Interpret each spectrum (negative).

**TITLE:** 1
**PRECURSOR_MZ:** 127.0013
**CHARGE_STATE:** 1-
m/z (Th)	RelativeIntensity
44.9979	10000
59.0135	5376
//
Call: Likely salt cluster ion: C3H4O4Na-. Estimated probability 0.97. Retention time: 10.8 min. Energy setting: 35.

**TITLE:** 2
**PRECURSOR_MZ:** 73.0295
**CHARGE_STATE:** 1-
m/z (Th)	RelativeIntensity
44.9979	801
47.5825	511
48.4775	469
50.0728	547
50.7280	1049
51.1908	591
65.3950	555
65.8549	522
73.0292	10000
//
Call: The ion is C3H5O2-. Retention time: 10.9 min. Energy setting: 35.

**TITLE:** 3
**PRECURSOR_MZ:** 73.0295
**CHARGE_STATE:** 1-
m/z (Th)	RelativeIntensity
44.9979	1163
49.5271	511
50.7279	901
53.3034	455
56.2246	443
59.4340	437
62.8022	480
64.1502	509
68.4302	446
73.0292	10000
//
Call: The ion is C3H5O2-. This scan alone may not settle the call. Retention time: 11.0 min. Energy setting: 35.

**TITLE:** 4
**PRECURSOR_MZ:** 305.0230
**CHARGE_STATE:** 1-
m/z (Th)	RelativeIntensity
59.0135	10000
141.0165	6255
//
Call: Likely salt cluster ion: C8H12O8Na3-. Estimated probability 0.96. Retention time: 11.1 min. Energy setting: 35.

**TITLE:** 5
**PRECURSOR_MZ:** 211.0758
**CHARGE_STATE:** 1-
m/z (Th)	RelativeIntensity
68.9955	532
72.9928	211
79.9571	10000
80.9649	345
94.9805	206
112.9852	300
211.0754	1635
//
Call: Tentatively 2-[2-(2-hydroxyethylamino)ethylamino]ethanesulfonic acid, O=S(=O)(O)CCNCCNCCO (C6H16N2O4S, [M-H]-). Estimated probability 0.52. Retention time: 11.0 min. Energy setting: 35.
Ranked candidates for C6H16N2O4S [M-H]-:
2-[2-(2-hydroxyethylamino)ethylamino]ethanesulfonic acid, O=S(=O)(O)CCNCCNCCO, p=52%
none of these, p=48%

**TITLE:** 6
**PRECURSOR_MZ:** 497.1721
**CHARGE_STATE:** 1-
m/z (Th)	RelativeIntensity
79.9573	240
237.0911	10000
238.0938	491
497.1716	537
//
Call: Tentative composition C16H34N4NaO8S2-. Another ion of the same compound would help confirm this. Estimated probability 0.82. Retention time: 11.0 min. Energy setting: 35.

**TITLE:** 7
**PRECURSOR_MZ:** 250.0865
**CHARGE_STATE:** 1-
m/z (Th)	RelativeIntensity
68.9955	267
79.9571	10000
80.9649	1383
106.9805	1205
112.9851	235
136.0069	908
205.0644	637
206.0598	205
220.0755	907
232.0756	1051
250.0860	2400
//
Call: C8H16N3O4S-; most likely C8H17N3O4S as [M-H]-. No structure assigned. Estimated probability 0.89. Retention time: 11.0 min. Energy setting: 35.
Ranked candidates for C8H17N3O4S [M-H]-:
NC(=O)CN1CCN(CCS(=O)(=O)O)CC1 (in silico), p=14%
CN1C=CN(CCCC(NO)S(=O)(=O)O)C1, p=3%
none of these, p=83%
Peaks:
m/z 80.9649 HO3S-
m/z 106.9805 C2H3O3S-
m/z 136.0069 C3H6NO3S-
m/z 205.0644 C7H13N2O3S- loss of CH3NO
m/z 220.0755 C7H14N3O3S- loss of CH2O
m/z 232.0756 C8H14N3O3S- loss of H2O
m/z 250.0860 precursor

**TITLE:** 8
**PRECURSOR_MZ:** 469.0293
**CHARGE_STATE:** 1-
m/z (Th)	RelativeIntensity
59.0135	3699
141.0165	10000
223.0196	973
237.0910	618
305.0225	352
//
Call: Likely salt cluster ion: C12H18O12Na5-. Estimated probability 0.92. Retention time: 11.1 min. Energy setting: 35.

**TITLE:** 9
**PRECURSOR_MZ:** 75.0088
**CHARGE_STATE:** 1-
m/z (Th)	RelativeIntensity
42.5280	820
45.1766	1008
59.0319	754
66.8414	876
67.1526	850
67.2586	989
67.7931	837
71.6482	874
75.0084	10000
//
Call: The ion is C2H3O3-. This scan alone may not settle the call. Retention time: 11.0 min. Energy setting: 35.

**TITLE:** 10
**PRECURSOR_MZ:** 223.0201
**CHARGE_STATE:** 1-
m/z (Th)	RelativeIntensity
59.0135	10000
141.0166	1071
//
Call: Likely salt cluster ion: C6H9O6Na2-. Estimated probability 0.97. Retention time: 11.1 min. Energy setting: 35.

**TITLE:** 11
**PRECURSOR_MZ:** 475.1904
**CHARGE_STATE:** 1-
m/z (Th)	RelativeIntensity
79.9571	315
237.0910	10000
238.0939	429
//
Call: Tentative composition C16H35N4O8S2-. Estimated probability 0.84. Retention time: 10.9 min. Energy setting: 35.

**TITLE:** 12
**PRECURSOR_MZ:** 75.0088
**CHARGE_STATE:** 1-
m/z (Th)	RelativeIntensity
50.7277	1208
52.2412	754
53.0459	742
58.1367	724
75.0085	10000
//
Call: The ion is C2H3O3-. This scan alone may not settle the call. Retention time: 11.1 min. Energy setting: 35.

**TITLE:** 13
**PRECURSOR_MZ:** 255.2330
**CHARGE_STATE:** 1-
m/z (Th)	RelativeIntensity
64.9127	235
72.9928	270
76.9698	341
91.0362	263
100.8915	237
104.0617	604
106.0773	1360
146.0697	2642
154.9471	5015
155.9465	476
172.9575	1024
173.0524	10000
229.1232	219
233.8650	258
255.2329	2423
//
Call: The ion is C16H31O2-. This scan alone may not settle the call. Some main peaks are unassigned, so the spectrum may be mixed. The spectrum may be mixed. Retention time: 10.8 min. Energy setting: 35.

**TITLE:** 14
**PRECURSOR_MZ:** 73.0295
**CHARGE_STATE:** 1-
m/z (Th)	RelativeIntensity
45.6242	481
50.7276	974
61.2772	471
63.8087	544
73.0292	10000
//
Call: The ion is C3H5O2-. This scan alone may not settle the call. Retention time: 10.8 min. Energy setting: 35.

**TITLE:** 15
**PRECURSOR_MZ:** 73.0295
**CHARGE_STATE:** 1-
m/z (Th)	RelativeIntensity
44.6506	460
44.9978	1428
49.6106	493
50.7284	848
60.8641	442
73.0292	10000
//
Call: The ion is C3H5O2-. This scan alone may not settle the call. Retention time: 11.0 min. Energy setting: 35.

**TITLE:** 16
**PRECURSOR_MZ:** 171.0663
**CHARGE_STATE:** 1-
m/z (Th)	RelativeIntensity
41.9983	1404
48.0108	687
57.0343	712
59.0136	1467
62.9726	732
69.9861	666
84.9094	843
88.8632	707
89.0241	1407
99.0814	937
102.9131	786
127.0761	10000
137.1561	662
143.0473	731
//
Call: Tentative composition C8H11O4-. This spectrum alone may not be enough to confirm it. Estimated probability 0.75. Retention time: 11.0 min. Energy setting: 35.
Peaks:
m/z 57.0343 C3H5O-
m/z 59.0136 C2H3O2-
m/z 89.0241 C3H5O3- loss of C5H6O
m/z 99.0814 C6H11O- loss of C2O3
m/z 127.0761 C7H11O2- loss of CO2

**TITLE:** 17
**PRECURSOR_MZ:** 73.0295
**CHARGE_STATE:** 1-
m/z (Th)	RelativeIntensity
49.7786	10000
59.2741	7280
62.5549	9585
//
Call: The ion is C3H5O2-. This scan alone may not settle the call. Some main peaks are unassigned, so the spectrum may be mixed. Retention time: 10.8 min. Energy setting: 35.

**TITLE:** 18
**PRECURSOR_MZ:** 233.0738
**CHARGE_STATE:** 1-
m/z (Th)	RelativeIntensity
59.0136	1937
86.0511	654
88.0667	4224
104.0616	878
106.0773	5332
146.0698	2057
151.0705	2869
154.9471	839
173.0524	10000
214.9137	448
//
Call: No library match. Formula: undetermined. Losses from the precursor: C2H4O2 to 173.0524. Low-mass fragments fit 59.0136 C2H3O2-. Retention time: 10.9 min. Energy setting: 35.

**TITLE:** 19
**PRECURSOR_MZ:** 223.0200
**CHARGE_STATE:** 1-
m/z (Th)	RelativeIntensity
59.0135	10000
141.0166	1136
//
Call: Likely salt cluster ion: C6H9O6Na2-. Estimated probability 0.97. Retention time: 10.9 min. Energy setting: 35.

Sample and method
Organism or sample type: Homo sapiens
Acquired on: Thermo Orbitrap Fusion Lumos Tribrid
Preparation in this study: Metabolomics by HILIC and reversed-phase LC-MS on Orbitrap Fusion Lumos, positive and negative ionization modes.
This injection: material: CAR-T cells; health: leukemia, short-term responder to CD19 CAR T therapy; treatment: rapamycin (mTOR inhibitor); method: HILIC negative mode; outcome: Short term responders
Data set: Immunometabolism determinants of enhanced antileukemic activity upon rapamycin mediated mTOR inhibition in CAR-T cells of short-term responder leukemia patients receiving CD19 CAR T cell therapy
